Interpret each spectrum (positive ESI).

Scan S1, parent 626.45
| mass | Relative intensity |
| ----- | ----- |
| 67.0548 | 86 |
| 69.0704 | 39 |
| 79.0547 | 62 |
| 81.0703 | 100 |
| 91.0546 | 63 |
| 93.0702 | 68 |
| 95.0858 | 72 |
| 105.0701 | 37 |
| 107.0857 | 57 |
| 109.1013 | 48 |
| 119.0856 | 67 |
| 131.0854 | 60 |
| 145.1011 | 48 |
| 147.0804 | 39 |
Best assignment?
Ion formula probably C39H61O6+. The selected precursor is its M+1 isotope peak. Eluted at 7.2 min.

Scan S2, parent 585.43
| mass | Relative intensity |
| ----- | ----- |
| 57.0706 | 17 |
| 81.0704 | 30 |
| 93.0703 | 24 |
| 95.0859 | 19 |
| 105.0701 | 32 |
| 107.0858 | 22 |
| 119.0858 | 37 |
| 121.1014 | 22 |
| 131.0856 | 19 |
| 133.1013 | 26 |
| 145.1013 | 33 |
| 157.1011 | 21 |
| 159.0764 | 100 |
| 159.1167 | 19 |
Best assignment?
By mass alone: 159.1167 C12H15+, 159.0764 C6H11N2O3+, 157.1011 C12H13+, 145.1013 C11H13+, 133.1013 C10H13+, 131.0856 C10H11+, 119.0858 C9H11+, 107.0858 C8H11+, 105.0701 C8H9+, 95.0859 C7H11+, 93.0703 C7H9+, 81.0704 C6H9+. Eluted at 7.3 min.

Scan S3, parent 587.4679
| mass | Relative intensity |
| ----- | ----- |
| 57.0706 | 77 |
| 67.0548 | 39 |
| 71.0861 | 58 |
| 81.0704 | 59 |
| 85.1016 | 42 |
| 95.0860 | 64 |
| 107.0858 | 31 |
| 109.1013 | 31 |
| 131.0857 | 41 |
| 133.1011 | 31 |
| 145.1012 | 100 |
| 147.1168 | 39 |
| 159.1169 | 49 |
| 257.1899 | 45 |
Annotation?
By mass alone: 159.1169 C12H15+, 147.1168 C11H15+, 145.1012 C11H13+, 133.1011 C10H13+, 131.0857 C10H11+, 109.1013 C8H13+, 107.0858 C8H11+, 95.0860 C7H11+, 85.1016 C6H13+, 81.0704 C6H9+. Eluted at 7.3 min.

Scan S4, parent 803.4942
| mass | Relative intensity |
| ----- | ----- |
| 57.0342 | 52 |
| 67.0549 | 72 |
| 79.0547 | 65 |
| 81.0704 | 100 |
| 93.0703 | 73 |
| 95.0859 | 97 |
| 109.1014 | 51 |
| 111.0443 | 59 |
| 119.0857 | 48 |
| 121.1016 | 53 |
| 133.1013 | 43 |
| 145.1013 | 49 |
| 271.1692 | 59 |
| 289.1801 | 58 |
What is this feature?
By mass alone: 145.1013 C11H13+, 133.1013 C10H13+, 119.0857 C9H11+, 111.0443 C6H7O2+, 109.1014 C8H13+, 95.0859 C7H11+, 93.0703 C7H9+, 81.0704 C6H9+, 79.0547 C6H7+. Eluted at 7.4 min.

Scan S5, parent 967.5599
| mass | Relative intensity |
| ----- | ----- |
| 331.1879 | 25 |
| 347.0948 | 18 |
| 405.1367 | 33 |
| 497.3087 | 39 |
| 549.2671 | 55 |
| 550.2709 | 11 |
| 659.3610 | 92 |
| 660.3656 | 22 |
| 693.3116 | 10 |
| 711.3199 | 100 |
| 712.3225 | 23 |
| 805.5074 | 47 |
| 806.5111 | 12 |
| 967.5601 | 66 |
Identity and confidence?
No confident match or formula. Eluted at 7.4 min.

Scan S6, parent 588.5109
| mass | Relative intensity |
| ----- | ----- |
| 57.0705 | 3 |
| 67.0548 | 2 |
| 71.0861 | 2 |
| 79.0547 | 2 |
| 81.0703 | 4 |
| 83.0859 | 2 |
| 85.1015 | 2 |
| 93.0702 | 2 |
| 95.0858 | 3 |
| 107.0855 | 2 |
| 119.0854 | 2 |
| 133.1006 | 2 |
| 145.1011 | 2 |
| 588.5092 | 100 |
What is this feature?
By mass alone: 145.1011 C11H13+, 119.0854 C9H11+, 107.0855 C8H11+, 95.0858 C7H11+, 93.0702 C7H9+, 85.1015 C6H13+, 83.0859 C6H11+, 81.0703 C6H9+, 79.0547 C6H7+, 71.0861 C5H11+, 67.0548 C5H7+. Eluted at 7.4 min.

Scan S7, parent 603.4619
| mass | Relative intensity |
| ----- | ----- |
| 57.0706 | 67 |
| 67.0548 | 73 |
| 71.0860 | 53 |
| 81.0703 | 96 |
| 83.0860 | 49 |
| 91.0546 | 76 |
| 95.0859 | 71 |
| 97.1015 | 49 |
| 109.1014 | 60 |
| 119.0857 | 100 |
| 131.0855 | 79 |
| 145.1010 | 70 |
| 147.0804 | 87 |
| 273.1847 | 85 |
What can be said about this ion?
By mass alone: 145.1010 C11H13+, 131.0855 C10H11+, 119.0857 C9H11+, 109.1014 C8H13+, 97.1015 C7H13+, 95.0859 C7H11+, 91.0546 C7H7+, 83.0860 C6H11+, 81.0703 C6H9+, 71.0860 C5H11+. Commonly read as 91.0546 (benzyl or tropylium), though other structures fit. Eluted at 7.4 min.

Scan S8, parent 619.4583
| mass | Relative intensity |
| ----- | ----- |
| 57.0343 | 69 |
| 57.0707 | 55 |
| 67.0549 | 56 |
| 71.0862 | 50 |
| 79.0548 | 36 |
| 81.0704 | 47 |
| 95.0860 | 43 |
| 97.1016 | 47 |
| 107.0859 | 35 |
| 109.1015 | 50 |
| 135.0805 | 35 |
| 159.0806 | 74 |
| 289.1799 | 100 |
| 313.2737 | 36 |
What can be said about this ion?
By mass alone: 135.0805 C9H11O+, 109.1015 C8H13+, 107.0859 C8H11+, 97.1016 C7H13+, 95.0860 C7H11+, 81.0704 C6H9+, 79.0548 C6H7+. Eluted at 7.5 min.

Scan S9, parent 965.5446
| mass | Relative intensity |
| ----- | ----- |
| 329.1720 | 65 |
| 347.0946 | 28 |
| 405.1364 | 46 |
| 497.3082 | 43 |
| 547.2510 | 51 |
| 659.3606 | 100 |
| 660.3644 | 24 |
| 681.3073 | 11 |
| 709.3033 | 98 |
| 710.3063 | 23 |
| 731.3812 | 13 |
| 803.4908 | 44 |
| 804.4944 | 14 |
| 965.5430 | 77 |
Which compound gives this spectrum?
Not annotated. Eluted at 7.7 min.

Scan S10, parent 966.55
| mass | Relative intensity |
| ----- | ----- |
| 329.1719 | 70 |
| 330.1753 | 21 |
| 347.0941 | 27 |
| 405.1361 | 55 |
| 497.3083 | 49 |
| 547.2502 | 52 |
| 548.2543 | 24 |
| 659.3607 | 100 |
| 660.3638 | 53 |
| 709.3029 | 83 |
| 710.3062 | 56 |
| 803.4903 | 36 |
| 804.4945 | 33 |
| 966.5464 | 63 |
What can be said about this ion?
Not annotated. Eluted at 7.7 min.

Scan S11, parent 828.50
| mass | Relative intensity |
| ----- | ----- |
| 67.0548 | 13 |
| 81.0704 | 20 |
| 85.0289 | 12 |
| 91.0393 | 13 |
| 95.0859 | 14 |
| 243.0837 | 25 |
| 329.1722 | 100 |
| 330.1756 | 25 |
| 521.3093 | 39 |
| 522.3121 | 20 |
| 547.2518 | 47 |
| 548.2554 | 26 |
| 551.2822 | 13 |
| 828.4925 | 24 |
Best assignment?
By mass alone: 95.0859 C7H11+, 91.0393 C3H7O3+, 85.0289 C4H5O2+, 81.0704 C6H9+, 67.0548 C5H7+. Eluted at 7.7 min.

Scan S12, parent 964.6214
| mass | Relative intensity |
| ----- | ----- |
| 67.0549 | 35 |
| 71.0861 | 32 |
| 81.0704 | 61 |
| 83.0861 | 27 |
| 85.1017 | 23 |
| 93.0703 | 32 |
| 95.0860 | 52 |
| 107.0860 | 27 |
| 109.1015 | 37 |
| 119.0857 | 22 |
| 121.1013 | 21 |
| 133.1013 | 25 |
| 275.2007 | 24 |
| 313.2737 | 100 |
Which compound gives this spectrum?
By mass alone: 133.1013 C10H13+, 119.0857 C9H11+, 109.1015 C8H13+, 107.0860 C8H11+, 95.0860 C7H11+, 93.0703 C7H9+, 85.1017 C6H13+, 83.0861 C6H11+, 81.0704 C6H9+. Eluted at 7.8 min.

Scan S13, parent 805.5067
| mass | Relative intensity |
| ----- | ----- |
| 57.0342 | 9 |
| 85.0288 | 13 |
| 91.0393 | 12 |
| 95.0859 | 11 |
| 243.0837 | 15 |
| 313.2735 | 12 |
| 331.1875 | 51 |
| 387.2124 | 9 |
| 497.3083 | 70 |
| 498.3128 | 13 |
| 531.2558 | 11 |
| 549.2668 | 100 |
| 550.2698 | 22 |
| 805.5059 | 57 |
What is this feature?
By mass alone: 95.0859 C7H11+, 91.0393 C3H7O3+, 85.0288 C4H5O2+. Eluted at 7.8 min.

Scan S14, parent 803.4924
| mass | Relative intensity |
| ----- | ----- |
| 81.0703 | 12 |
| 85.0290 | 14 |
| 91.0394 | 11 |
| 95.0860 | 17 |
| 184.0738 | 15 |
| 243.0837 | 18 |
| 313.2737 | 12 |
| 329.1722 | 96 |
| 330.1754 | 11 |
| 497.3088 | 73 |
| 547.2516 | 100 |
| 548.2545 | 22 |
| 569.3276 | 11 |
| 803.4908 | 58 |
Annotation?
By mass alone: 95.0860 C7H11+, 91.0394 C3H7O3+, 85.0290 C4H5O2+, 81.0703 C6H9+. Eluted at 8.0 min.

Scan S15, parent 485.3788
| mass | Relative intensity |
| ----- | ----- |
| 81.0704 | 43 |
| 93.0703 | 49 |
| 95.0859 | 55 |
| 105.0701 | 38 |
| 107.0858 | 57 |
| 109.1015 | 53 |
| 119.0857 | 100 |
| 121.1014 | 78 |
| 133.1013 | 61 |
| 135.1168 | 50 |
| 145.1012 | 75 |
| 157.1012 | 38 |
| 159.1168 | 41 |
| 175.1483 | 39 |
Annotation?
By mass alone: 159.1168 C12H15+, 157.1012 C12H13+, 145.1012 C11H13+, 135.1168 C10H15+, 133.1013 C10H13+, 119.0857 C9H11+, 109.1015 C8H13+, 107.0858 C8H11+, 105.0701 C8H9+, 95.0859 C7H11+, 93.0703 C7H9+, 81.0704 C6H9+. Eluted at 8.0 min.

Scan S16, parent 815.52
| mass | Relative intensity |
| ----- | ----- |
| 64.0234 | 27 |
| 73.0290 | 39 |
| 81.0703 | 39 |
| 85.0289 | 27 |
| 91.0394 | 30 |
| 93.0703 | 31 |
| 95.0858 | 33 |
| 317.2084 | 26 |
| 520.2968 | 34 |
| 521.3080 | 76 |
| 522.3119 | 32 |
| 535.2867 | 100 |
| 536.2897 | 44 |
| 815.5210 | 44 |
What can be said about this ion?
By mass alone: 95.0858 C7H11+, 93.0703 C7H9+, 91.0394 C3H7O3+, 85.0289 C4H5O2+, 81.0703 C6H9+, 73.0290 C3H5O2+. Eluted at 8.3 min.

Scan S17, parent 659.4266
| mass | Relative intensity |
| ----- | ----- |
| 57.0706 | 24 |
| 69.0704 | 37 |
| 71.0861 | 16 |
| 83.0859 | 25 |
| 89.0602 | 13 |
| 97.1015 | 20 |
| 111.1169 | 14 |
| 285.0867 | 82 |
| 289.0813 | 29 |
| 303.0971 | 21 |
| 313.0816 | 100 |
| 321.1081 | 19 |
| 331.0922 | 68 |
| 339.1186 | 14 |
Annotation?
By mass alone: 111.1169 C8H15+, 97.1015 C7H13+, 89.0602 C4H9O2+, 83.0859 C6H11+, 69.0704 C5H9+. Eluted at 8.3 min.

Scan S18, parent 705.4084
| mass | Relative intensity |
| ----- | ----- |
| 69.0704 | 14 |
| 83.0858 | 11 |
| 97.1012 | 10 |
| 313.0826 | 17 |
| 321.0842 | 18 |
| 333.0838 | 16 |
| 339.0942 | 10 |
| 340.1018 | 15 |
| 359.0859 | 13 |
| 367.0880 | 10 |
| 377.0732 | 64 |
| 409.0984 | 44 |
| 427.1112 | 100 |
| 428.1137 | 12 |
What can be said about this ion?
By mass alone: 97.1012 C7H13+, 83.0858 C6H11+, 69.0704 C5H9+. Eluted at 8.3 min.

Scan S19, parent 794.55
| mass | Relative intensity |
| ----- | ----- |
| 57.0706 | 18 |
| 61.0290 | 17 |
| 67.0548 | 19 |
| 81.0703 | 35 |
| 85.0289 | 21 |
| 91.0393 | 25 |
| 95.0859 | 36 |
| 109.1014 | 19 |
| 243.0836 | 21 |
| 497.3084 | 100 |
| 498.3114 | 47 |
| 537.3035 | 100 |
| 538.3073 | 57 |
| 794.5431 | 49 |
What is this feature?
By mass alone: 109.1014 C8H13+, 95.0859 C7H11+, 91.0393 C3H7O3+, 85.0289 C4H5O2+, 81.0703 C6H9+. Eluted at 8.7 min.

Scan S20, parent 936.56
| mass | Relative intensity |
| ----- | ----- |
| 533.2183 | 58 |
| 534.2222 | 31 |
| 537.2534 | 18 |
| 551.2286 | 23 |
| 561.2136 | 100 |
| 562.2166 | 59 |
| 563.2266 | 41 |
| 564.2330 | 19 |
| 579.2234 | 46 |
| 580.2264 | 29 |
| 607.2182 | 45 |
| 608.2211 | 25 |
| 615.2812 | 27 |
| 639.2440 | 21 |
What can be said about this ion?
No confident match or formula. Eluted at 8.9 min.

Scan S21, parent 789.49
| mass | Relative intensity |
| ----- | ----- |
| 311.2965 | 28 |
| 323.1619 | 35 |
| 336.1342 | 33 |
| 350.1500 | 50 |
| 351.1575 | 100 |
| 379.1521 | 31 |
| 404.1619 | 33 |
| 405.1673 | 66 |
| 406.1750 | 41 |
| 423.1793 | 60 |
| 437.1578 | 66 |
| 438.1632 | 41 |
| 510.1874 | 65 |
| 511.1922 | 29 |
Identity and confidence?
No annotation. Eluted at 8.9 min.

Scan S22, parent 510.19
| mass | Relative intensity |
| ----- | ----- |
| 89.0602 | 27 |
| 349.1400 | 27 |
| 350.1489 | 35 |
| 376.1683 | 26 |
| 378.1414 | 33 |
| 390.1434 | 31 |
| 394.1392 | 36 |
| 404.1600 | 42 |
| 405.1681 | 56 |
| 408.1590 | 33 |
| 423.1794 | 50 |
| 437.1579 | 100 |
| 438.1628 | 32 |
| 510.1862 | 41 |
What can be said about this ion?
By mass alone: 89.0602 C4H9O2+. Commonly read as 89.0602 (polyethylene glycol unit), though other structures fit. Eluted at 8.9 min.

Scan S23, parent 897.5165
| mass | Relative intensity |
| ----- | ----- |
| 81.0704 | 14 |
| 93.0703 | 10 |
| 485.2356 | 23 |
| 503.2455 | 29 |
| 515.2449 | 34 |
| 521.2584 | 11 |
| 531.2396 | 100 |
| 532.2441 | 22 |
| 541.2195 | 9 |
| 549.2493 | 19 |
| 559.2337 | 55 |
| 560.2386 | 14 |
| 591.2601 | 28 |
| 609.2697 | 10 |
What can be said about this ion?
By mass alone: 93.0703 C7H9+, 81.0704 C6H9+. Eluted at 9.3 min.

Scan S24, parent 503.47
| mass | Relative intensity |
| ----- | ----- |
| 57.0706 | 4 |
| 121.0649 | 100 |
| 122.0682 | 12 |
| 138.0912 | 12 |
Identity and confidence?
By mass alone: 138.0912 C8H12NO+, 121.0649 C8H9O+. Eluted at 9.7 min.

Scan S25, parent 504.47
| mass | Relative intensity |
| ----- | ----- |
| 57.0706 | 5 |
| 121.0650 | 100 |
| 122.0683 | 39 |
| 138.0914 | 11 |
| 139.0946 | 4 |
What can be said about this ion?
By mass alone: 138.0914 C8H12NO+, 121.0650 C8H9O+. Eluted at 9.7 min.

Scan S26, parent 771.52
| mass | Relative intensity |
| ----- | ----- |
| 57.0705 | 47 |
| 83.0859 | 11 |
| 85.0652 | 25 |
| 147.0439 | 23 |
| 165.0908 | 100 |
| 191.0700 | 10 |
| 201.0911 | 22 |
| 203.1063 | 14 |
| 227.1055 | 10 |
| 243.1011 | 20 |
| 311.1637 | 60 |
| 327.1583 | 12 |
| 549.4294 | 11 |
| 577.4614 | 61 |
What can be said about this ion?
By mass alone: 85.0652 C5H9O+, 83.0859 C6H11+. Eluted at 10.2 min.

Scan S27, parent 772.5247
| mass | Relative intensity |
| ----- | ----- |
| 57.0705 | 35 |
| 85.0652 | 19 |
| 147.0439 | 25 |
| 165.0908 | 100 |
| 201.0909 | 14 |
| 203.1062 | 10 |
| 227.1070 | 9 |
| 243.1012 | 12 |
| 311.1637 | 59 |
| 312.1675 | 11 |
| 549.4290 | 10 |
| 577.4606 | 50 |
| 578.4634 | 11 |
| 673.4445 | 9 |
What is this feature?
By mass alone: 85.0652 C5H9O+. Eluted at 10.3 min.

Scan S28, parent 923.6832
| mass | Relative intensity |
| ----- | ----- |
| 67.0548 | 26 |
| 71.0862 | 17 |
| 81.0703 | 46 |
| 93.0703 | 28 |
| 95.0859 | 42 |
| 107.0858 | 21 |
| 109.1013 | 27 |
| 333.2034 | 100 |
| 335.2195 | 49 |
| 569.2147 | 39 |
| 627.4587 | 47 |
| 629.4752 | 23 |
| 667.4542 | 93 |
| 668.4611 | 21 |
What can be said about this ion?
By mass alone: 109.1013 C8H13+, 107.0858 C8H11+, 95.0859 C7H11+, 93.0703 C7H9+, 81.0703 C6H9+. Eluted at 10.3 min.

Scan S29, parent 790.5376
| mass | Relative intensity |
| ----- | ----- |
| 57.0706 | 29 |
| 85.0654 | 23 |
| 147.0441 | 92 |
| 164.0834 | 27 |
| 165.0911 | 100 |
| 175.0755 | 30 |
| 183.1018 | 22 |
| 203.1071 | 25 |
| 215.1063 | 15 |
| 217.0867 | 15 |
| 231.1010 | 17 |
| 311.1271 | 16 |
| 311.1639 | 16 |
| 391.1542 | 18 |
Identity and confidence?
Unassigned. Eluted at 10.4 min.

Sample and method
Source: Euphorbiaceae
MS platform: Q-Exactive Plus
Preparation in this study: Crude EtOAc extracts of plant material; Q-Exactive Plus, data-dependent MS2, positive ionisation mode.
Extract: ethyl acetate
Material: plant crude extract
Method: Q-Exactive Plus, ddMS2, positive mode
Setting: New Caledonia
Title: New Caledonian Euphorbiaceae part1
MassIVE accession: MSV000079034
